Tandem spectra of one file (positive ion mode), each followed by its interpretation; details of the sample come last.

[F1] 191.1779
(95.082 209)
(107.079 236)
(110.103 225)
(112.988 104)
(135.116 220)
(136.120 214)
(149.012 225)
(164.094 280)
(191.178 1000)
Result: Best ion formula, uncertain: C14H23+. A better scan would help confirm this. Elutes at 6.7 min.

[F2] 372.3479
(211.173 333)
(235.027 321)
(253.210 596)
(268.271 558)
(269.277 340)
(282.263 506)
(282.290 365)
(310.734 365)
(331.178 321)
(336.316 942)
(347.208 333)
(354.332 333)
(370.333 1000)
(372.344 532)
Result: Best ion formula, uncertain: C22H46NO3+. Much of the strong signal is not assigned to this ion. Elutes at 6.0 min.

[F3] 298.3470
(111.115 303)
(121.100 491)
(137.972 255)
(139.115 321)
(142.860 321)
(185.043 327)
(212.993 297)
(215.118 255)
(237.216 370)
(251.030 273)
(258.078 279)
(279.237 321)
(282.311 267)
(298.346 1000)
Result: Best ion formula, uncertain: C20H44N+. Much of the strong signal is not assigned to this ion. Elutes at 6.2 min.

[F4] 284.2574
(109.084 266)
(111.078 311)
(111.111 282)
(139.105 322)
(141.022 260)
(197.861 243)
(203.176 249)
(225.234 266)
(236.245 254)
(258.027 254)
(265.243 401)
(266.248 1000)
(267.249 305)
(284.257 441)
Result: Best ion formula, uncertain: C17H34NO2+. Much of the strong signal is not assigned to this ion. Elutes at 4.6 min.

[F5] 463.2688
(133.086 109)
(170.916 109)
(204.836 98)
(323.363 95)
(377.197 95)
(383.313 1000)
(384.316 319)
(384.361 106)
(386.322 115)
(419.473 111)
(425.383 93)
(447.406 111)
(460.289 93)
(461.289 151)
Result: Best ion formula, uncertain: C21H44NaO7S+. Estimated probability 0.58. Elutes at 7.7 min.
Fragment ions: 133.086 = C6H13O3+; 383.313 = C21H44NaO4+ (loss of SO3)
Structure candidates for C21H44O7S [M+Na]+, most likely first: 0.38 2-[2-(2-pentadecoxyethoxy)ethoxy]ethyl hydrogen sulfate, CCCCCCCCCCCCCCCOCCOCCOCCOS(=O)(=O)O; 0.62 other

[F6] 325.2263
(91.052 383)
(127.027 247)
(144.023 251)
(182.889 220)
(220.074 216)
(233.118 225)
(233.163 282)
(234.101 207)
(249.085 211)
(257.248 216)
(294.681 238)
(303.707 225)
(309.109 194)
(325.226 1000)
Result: Best ion formula, uncertain: C21H29N2O+. Much of the strong signal is not assigned to this ion. Elutes at 3.8 min.

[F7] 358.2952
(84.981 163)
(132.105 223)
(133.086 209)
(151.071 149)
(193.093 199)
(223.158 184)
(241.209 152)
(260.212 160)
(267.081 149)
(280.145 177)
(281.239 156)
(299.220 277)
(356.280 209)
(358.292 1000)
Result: Best ion formula, uncertain: C20H40NO4+. Much of the strong signal is not assigned to this ion. Elutes at 5.2 min.

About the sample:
Organism: Homo sapiens
Instrument: maXis
Extract: ethanol-water (1:1)
Clinical group: healthy
Material: skin swab
Method: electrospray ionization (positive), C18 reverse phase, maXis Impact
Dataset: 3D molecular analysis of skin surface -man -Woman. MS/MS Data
